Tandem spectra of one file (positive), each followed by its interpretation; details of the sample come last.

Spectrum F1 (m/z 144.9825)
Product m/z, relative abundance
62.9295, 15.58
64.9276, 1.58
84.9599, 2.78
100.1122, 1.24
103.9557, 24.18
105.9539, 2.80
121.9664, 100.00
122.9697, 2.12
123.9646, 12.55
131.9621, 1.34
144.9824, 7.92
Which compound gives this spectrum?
Likely inorganic or metal-containing ion. Retention 223 s.

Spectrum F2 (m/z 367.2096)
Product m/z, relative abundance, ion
59.0496, 6.46, C3H7O+
71.0495, 1.74, 
81.0699, 2.04, 
85.0649, 2.15, 
90.9768, 1.98, 
91.8921, 1.90, 
95.0856, 2.47, 
99.0441, 3.41, 
101.0599, 100.00, C5H9O2+
109.0650, 1.62, 
111.0806, 2.30, 
117.0911, 1.67, 
121.1013, 1.83, 
149.0235, 1.66, 
159.1015, 1.86, 
163.1115, 1.63, 
207.0990, 1.71, 
211.0941, 1.61, 
349.1642, 1.59, 
349.1996, 2.74, 
351.2375, 1.69, 
367.2094, 36.11, C18H32NaO6+ precursor
Best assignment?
C18H32NaO6+; most likely C18H32O6 as [M+Na]+. No structure assigned. Retention 225 s.

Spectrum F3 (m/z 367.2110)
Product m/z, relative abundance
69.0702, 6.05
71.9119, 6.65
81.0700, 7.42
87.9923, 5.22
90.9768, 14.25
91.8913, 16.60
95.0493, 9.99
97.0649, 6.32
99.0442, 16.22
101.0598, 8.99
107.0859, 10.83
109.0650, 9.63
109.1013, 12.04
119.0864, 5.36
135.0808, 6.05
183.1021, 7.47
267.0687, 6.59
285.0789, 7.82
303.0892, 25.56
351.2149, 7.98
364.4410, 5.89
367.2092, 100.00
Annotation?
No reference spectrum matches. No formula scored well. Fragments with one fitting formula: 135.0808 C9H11O+, 109.1013 C8H13+, 109.0650 C7H9O+, 107.0859 C8H11+, 101.0598 C5H9O2+, 99.0442 C5H7O2+, 97.0649 C6H9O+, 95.0493 C6H7O+, 81.0700 C6H9+, 69.0702 C5H9+. Retention 237 s.

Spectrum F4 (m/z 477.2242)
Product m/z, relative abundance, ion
84.0809, 100.00, C5H10N+
85.0844, 6.60, 
95.0492, 2.23, 
98.0602, 2.35, 
100.0758, 2.15, 
115.0392, 4.22, C5H7O3+
116.0709, 4.90, C5H10NO2+
180.0811, 4.06, C13H10N+
180.1019, 3.07, 
182.1180, 3.99, 
190.0654, 4.34, C14H8N+
198.1129, 64.70, C10H16NO3+
199.1163, 5.53, 
207.0921, 24.38, C14H11N2+
208.0954, 2.95, 
210.1128, 2.41, 
226.1076, 27.78, C11H16NO4+
227.1109, 4.06, 
228.1235, 4.14, C11H18NO4+
235.0980, 55.03, C14H11N4+
236.1015, 10.02, 
252.1241, 5.07, 
Best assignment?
Tentative composition C25H29N6O4+. Retention 208 s.

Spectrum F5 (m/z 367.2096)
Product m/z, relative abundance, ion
59.0496, 45.34, C3H7O+
93.0699, 5.56, C7H9+
95.0856, 4.88, C7H11+
99.0442, 10.82, C5H7O2+
107.0856, 3.98, C8H11+
109.0649, 5.61, C7H9O+
117.0913, 12.52, C6H13O2+
123.0807, 6.40, C8H11O+
125.0965, 5.22, C8H13O+
127.0756, 4.28, C7H11O2+
133.1015, 3.33, C10H13+
139.0758, 6.20, C8H11O2+
153.0912, 3.92, C9H13O2+
215.1283, 4.51, C11H19O4+
225.1104, 3.66, C10H18NaO4+
259.2069, 4.37, 
287.2006, 7.09, 
315.1964, 4.35, 
331.1903, 3.92, 
333.2062, 3.27, 
349.1989, 9.04, C18H30NaO5+ (loss of H2O)
367.2095, 100.00, C18H32NaO6+ precursor
Best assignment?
Tentative composition C18H32NaO6+. This scan alone may not settle the call. Retention 204 s.

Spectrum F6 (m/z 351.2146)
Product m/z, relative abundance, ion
81.0701, 2.49, C6H9+
93.0701, 3.58, C7H9+
95.0856, 4.39, C7H11+
97.0649, 2.67, C6H9O+
99.0442, 7.43, C5H7O2+
107.0857, 3.55, C8H11+
111.0809, 3.31, C7H11O+
121.1017, 2.68, C9H13+
123.0806, 3.72, C8H11O+
123.1170, 5.57, C9H15+
127.0757, 3.16, C7H11O2+
137.0963, 3.05, C9H13O+
141.1278, 4.09, C9H17O+
145.1015, 3.02, C11H13+
153.0911, 8.58, C9H13O2+
155.1069, 2.68, C9H15O2+
161.0961, 2.78, C11H13O+
177.1274, 2.73, C12H17O+
189.1281, 3.08, C13H17O+
211.1327, 2.50, C12H19O3+
316.1585, 2.36, 
351.2143, 100.00, C18H32NaO5+ precursor
Annotation?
C18H32NaO5+; most likely C18H32O5 as [M+Na]+. No structure assigned. This scan alone may not settle the call. Retention 212 s.

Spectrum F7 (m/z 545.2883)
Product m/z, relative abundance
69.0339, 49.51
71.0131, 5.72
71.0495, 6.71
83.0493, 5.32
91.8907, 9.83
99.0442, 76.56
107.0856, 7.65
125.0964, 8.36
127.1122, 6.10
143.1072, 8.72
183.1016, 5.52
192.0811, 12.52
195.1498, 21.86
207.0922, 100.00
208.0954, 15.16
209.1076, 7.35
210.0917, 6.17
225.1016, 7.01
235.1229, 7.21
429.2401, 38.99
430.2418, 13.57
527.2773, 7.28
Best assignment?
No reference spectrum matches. No formula scored well. Fragments with one fitting formula: 143.1072 C8H15O2+, 127.1122 C8H15O+, 125.0964 C8H13O+, 107.0856 C8H11+, 99.0442 C5H7O2+, 83.0493 C5H7O+, 71.0495 C4H7O+, 71.0131 C3H3O2+, 69.0339 C4H5O+. Retention 219 s.

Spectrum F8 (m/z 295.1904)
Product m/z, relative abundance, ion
81.0701, 9.85, C6H9+
90.9769, 12.74, 
93.0700, 10.02, C7H9+
95.0856, 17.31, C7H11+
107.0857, 11.16, C8H11+
121.1014, 15.75, C9H13+
123.0806, 11.50, C8H11O+
125.0600, 35.82, C7H9O2+
125.0964, 9.92, C8H13O+
127.1120, 21.06, C8H15O+
135.1172, 11.21, C10H15+
155.1068, 9.41, C9H15O2+
157.0497, 74.46, C7H9O4+
158.0531, 10.22, 
163.1120, 13.96, C11H15O+
171.1382, 32.03, C10H19O2+
181.1227, 10.25, C11H17O2+
191.1072, 17.42, C12H15O2+
203.0922, 13.65, 
209.1176, 100.00, C12H17O3+ (loss of C5H10O)
210.1212, 12.61, 
295.1892, 26.27, C17H27O4+ precursor
Best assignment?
C17H27O4+; most likely C17H26O4 as [M+H]+. No structure assigned. Retention 221 s.

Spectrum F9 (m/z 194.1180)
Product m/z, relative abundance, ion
58.0657, 13.11, C3H8N+
73.0288, 3.73, C3H5O2+
89.0599, 21.81, 
93.0700, 6.84, C7H9+
100.0759, 2.98, 
101.0793, 3.66, 
107.0495, 2.97, 
107.0857, 7.97, C8H11+ (loss of C3H5NO2)
109.0651, 2.98, 
109.9590, 12.23, 
113.9640, 3.17, 
119.0495, 40.31, C8H7O+ (loss of C3H9NO)
120.0528, 76.42, 
121.0565, 4.00, 
130.0173, 5.18, 
131.9749, 3.38, 
133.0862, 5.87, 
135.0444, 42.92, C8H7O2+ (loss of C3H9N)
135.0807, 3.85, C9H11O+ (loss of C2H5NO)
135.1171, 15.70, C10H15+ (loss of CHNO2)
136.0477, 3.85, 
194.1181, 100.00, C11H16NO2+ precursor
What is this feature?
C11H16NO2+; most likely C11H15NO2 as [M+H]+. No structure assigned. This scan alone may not settle the call. Retention 239 s.

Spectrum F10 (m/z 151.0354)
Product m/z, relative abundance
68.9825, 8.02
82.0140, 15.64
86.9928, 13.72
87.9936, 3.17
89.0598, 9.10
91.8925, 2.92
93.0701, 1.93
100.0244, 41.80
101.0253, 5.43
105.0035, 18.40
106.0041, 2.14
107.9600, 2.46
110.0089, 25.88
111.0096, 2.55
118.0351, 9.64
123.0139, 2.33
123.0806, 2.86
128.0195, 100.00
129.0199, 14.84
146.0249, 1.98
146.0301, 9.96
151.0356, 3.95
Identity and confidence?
Reads as magnesium adduct ion (MgC5H7N2O2+). Retention 238 s.

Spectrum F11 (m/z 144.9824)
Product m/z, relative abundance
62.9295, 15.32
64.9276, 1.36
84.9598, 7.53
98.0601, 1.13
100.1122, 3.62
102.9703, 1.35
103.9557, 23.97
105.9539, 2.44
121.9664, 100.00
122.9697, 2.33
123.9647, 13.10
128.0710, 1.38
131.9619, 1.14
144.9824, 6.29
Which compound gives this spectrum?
Likely inorganic or metal-containing ion. Retention 212 s.

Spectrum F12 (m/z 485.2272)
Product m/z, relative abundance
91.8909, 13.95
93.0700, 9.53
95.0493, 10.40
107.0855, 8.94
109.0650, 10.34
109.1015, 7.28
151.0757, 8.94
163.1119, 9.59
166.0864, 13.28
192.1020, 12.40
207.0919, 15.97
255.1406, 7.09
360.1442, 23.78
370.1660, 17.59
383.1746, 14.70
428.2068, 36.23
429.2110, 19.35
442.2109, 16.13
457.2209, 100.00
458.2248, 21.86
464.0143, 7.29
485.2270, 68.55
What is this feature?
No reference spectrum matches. No formula scored well. Fragments with one fitting formula: 163.1119 C11H15O+, 109.1015 C8H13+, 109.0650 C7H9O+, 107.0855 C8H11+, 95.0493 C6H7O+, 93.0700 C7H9+. Retention 208 s.

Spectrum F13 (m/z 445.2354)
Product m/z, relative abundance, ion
59.0496, 6.16, C3H7O+
71.0495, 4.04, C4H7O+
81.0701, 2.94, 
83.0494, 3.57, 
85.0650, 3.76, 
86.0966, 7.70, C5H12N+
95.0493, 3.13, 
99.0442, 5.51, C5H7O2+
107.0858, 5.78, C8H11+
109.0650, 4.92, C7H9O+
109.1014, 4.74, C8H13+
121.1016, 2.94, 
125.0964, 4.99, C8H13O+
127.1121, 4.57, C8H15O+
143.1070, 4.73, C8H15O2+
155.1067, 3.32, 
167.1071, 3.22, 
193.1340, 3.34, 
207.0921, 100.00, C14H11N2+
208.0956, 14.16, 
211.1443, 15.01, C11H19N2O2+
445.2343, 6.57, C25H29N6O2+ precursor
Identity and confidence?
Tentatively CCCCc1nc(CCC)n(Cc2ccc(-c3ccccc3-c3nn[nH]n3)cc2)c1C(=O)O or a related isomer (C25H28N6O2, [M+H]+). Retention 229 s.
Chance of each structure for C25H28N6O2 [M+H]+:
- CCCc1nc(C(C)(C)O)c(C(C)=O)n1Cc1ccc(-c2ccccc2-c2nn[nH]n2)cc1 (6%)
- CCCCc1nc(CCC)n(Cc2ccc(-c3ccccc3-c3nn[nH]n3)cc2)c1C(=O)O (5%)
- none of these (89%)

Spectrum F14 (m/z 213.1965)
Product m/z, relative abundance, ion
55.0548, 8.11, C4H7+
61.0402, 10.78, 
69.0703, 8.17, C5H9+
73.0400, 100.00, C2H5N2O+
81.0702, 7.64, C6H9+
83.0857, 17.38, C6H11+
88.0758, 7.70, C4H10NO+
95.0857, 15.05, C7H11+
97.0650, 11.14, C6H9O+
97.1014, 16.32, C7H13+
107.0857, 8.64, C8H11+
109.1014, 9.48, C8H13+
111.0808, 4.99, C7H11O+
119.0858, 8.34, 
121.1015, 11.82, C9H13+ (loss of C3H12N2O)
123.0807, 8.54, 
135.1172, 5.80, C10H15+ (loss of C2H10N2O)
137.0965, 16.00, 
170.1905, 6.34, C11H24N+ (loss of HNCO)
177.1277, 7.57, 
195.1385, 8.65, 
213.1965, 73.78, C12H25N2O+ precursor
Best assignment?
C12H25N2O+; most likely C12H24N2O as [M+H]+. No structure assigned. Retention 221 s.

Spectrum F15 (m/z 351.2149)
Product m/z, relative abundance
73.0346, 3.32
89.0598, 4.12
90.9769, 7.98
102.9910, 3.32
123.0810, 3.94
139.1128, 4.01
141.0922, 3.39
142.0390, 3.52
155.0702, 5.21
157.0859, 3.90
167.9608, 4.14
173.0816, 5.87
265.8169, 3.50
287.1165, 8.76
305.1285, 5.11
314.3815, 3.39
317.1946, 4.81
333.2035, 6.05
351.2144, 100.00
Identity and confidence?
Tentative composition C18H32NaO5+. Another ion of the same compound would help confirm this. Retention 239 s.

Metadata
Sample origin: Homo sapiens
Acquired on: Q Exactive
Study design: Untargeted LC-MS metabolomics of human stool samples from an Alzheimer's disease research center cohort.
Sample: material: stool
Title: U19 Stanford ADRC Samples
Repository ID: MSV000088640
